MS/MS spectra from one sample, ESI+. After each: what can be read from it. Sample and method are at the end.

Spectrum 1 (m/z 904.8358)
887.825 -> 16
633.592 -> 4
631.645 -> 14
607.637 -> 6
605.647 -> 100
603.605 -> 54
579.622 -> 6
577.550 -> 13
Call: Best ion formula, uncertain: C57H110NO6+. Retention 28.8 min.

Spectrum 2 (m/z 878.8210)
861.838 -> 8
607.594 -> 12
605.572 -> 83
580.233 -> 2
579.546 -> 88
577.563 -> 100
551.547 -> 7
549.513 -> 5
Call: Ion formula C55H108NO6+; adduct and structure open. Retention 28.8 min.

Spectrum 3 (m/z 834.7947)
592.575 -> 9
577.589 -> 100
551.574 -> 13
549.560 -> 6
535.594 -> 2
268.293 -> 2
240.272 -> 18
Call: Best ion formula, uncertain: C53H104NO5+. A better scan would help confirm this. Retention 28.8 min.

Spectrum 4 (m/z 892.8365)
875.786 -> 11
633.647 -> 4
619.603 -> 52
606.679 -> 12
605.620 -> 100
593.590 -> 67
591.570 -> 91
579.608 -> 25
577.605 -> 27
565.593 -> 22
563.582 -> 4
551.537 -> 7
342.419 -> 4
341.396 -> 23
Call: Best ion formula, uncertain: C56H110NO6+. Retention 28.9 min.

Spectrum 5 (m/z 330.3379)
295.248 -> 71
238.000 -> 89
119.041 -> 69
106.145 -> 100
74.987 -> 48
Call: Ion formula C20H44NO2+; adduct and structure open. Some main peaks are unassigned, so the spectrum may be mixed. Retention 28.9 min.

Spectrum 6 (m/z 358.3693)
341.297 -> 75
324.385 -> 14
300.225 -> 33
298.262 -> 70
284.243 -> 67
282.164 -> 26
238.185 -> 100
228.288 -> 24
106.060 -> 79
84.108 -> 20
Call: Best ion formula, uncertain: C22H48NO2+. Retention 28.9 min.

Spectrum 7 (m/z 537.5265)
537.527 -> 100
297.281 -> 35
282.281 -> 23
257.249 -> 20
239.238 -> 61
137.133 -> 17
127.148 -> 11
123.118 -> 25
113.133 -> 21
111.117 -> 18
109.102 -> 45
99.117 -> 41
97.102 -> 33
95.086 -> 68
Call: Tentative formulas, best first: C35H69O3+ 0.86. Top candidate: [M+H]+ of C35H68O3. Under C35H69O3+: fragments: 297.281 C19H37O2+, 257.249 C16H33O2+, 239.238 C16H31O+, 137.133 C10H17+, 127.148 C9H19+, 123.118 C9H15+, 113.133 C8H17+, 111.117 C8H15+, 109.102 C8H13+, 99.117 C7H15+, 97.102 C7H13+, 95.086 C7H11+. Retention 29.0 min.

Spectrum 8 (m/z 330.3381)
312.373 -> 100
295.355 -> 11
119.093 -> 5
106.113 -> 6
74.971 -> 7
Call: Ion formula C20H44NO2+; adduct and structure open. Some main peaks are unassigned, so the spectrum may be mixed. Retention 29.0 min.

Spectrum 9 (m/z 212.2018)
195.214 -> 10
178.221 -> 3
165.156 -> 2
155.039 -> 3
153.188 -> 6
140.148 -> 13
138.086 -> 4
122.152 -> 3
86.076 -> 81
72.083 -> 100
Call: Best ion formula, uncertain: C13H26NO+. A better scan would help confirm this. Some main peaks are unassigned, so the spectrum may be mixed. Retention 29.0 min.

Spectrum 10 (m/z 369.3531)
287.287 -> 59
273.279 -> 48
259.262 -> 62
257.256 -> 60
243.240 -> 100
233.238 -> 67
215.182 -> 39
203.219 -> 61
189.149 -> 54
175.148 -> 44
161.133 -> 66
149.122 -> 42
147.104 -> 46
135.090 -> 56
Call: Ion formula C27H45+; adduct and structure open. A better scan would help confirm this. Some main peaks are unassigned, so the spectrum may be mixed. Retention 29.1 min.

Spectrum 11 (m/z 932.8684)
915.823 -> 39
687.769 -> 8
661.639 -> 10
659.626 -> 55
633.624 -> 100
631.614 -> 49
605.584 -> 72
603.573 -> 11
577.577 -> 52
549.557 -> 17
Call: Ion formula C59H114NO6+; adduct and structure open. A better scan would help confirm this. Retention 29.1 min.

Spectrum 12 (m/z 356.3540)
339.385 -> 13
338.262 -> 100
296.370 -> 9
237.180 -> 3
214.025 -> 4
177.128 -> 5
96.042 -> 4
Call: Best ion formula, uncertain: C22H46NO2+. Some main peaks are unassigned, so the spectrum may be mixed. Retention 29.1 min.

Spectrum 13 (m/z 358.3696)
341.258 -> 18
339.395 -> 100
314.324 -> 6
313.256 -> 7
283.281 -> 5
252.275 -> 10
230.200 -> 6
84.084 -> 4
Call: Best ion formula, uncertain: C22H48NO2+. Some main peaks are unassigned, so the spectrum may be mixed. Retention 29.1 min.

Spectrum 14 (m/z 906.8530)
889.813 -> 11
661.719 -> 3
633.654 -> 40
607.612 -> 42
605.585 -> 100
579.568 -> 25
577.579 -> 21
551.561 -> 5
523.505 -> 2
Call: Ion formula C57H112NO6+; adduct and structure open. A better scan would help confirm this. Retention 29.1 min.

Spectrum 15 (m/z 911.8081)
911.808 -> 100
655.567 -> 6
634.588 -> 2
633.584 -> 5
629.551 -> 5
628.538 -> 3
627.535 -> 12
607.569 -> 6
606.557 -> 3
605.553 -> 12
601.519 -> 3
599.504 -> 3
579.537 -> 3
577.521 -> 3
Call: Ion C57H108NaO6+, likely [M+Na]+ of C57H108O6; structure open. Likely class: Glycerolipids. Estimated probability 0.86. Retention 29.1 min.
Assigned peaks: m/z 579.537 C37H71O4+ | m/z 599.504 C37H68NaO4+ | m/z 601.519 C37H70NaO4+ | m/z 605.553 C39H73O4+ | m/z 607.569 C39H75O4+ | m/z 627.535 C39H72NaO4+ | m/z 629.551 C39H74NaO4+ | m/z 633.584 C41H77O4+ | m/z 655.567 C41H76NaO4+ | m/z 911.808 C57H108NaO6+ (precursor)

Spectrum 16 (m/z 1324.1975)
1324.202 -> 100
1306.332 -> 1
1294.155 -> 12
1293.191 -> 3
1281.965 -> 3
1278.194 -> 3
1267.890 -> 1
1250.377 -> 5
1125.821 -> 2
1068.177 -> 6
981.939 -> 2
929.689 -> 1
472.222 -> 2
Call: Best ion formula, uncertain: C90H156NaO4+. Another ion of the same compound would help confirm this. Retention 29.2 min.

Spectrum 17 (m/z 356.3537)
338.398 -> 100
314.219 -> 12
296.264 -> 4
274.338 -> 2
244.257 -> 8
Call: Ion formula C22H46NO2+; adduct and structure open. Some main peaks are unassigned, so the spectrum may be mixed. Retention 29.3 min.

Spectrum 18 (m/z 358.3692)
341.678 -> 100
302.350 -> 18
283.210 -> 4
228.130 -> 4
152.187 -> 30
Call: Best ion formula, uncertain: C22H48NO2+. Retention 29.3 min.

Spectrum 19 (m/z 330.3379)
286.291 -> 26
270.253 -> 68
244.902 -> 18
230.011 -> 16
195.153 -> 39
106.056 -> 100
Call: Ion C20H44NO2+, likely [M+NH4]+ of C20H40O2; structure open. Some main peaks are unassigned, so the spectrum may be mixed. Retention 29.3 min.

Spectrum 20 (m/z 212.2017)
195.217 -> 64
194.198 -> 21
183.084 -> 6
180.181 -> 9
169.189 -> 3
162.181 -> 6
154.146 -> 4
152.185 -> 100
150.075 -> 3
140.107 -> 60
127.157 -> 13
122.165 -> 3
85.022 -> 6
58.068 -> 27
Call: Best ion formula, uncertain: C13H26NO+. Some main peaks are unassigned, so the spectrum may be mixed. Retention 29.3 min.

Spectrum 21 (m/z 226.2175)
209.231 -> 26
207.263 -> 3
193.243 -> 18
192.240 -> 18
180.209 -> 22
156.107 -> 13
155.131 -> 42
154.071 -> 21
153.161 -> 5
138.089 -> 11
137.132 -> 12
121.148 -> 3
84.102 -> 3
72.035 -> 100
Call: Best ion formula, uncertain: C14H28NO+. A better scan would help confirm this. Some main peaks are unassigned, so the spectrum may be mixed. Retention 29.4 min.

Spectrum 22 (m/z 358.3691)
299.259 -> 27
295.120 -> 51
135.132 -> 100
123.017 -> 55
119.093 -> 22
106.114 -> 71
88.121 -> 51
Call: Best ion formula, uncertain: C22H48NO2+. Retention 29.4 min.

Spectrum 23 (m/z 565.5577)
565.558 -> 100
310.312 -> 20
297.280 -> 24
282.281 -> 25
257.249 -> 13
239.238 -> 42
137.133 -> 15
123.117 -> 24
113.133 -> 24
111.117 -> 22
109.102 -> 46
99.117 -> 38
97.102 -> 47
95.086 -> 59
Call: Tentative formulas, best first: C37H73O3+ 0.65. Top candidate: [M+H]+ of C37H72O3. Under C37H73O3+: fragments: 297.280 C19H37O2+, 257.249 C16H33O2+, 239.238 C16H31O+, 137.133 C10H17+, 123.117 C9H15+, 113.133 C8H17+, 111.117 C8H15+, 109.102 C8H13+, 99.117 C7H15+, 97.102 C7H13+, 95.086 C7H11+. Retention 29.5 min.

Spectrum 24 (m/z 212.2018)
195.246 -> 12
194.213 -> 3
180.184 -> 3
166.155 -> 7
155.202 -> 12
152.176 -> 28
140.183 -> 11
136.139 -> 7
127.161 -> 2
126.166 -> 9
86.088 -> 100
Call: Best ion formula, uncertain: C13H26NO+. Some main peaks are unassigned, so the spectrum may be mixed. Retention 29.5 min.

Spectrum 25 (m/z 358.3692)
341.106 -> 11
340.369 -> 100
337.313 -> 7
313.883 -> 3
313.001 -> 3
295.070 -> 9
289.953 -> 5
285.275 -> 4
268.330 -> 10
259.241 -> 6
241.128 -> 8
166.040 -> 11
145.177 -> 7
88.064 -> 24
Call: Best ion formula, uncertain: C22H48NO2+. Some main peaks are unassigned, so the spectrum may be mixed. Retention 29.6 min.

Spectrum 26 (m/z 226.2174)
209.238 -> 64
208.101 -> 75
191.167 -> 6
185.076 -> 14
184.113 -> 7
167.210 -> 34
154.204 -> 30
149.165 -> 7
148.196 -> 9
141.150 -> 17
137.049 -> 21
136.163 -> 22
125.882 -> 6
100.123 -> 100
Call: Best ion formula, uncertain: C14H28NO+. A better scan would help confirm this. Some main peaks are unassigned, so the spectrum may be mixed. Retention 29.6 min.

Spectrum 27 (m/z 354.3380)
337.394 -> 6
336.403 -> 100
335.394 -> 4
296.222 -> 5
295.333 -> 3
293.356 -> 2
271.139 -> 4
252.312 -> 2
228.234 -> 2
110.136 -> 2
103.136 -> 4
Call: Best ion formula, uncertain: C22H44NO2+. A better scan would help confirm this. Some main peaks are unassigned, so the spectrum may be mixed. Retention 29.6 min.

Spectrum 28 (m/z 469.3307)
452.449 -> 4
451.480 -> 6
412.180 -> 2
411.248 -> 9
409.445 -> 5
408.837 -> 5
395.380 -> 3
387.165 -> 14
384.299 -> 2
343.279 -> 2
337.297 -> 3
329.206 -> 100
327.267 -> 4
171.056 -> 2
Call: Best ion formula, uncertain: C28H46NaO4+. A better scan would help confirm this. Retention 29.6 min.

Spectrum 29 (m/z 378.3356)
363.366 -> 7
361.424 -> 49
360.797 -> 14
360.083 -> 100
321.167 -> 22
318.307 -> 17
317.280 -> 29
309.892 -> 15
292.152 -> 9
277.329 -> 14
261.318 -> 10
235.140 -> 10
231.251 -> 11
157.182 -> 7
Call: Ion formula C22H45NNaO2+; adduct and structure open. Another ion of the same compound would help confirm this. Some main peaks are unassigned, so the spectrum may be mixed. Retention 29.7 min.

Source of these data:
Species: Homo sapiens
Mass spectrometer: LTQ Orbitrap Velos
This injection: time: 48 h; strain: HEK293T; treatment: viral protein orf7a plasmid; material: cells
Study: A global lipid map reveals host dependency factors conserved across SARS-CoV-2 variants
